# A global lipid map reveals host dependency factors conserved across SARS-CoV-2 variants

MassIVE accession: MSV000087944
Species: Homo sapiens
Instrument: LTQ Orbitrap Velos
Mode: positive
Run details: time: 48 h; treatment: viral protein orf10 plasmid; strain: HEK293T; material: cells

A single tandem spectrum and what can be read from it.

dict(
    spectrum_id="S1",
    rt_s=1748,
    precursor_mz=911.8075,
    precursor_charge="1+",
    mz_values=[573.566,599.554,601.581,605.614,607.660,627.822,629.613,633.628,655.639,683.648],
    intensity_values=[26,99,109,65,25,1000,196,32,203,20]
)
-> The ion is C57H108NaO6+. A better scan would help confirm this. Much of the strong signal is not assigned to this ion.
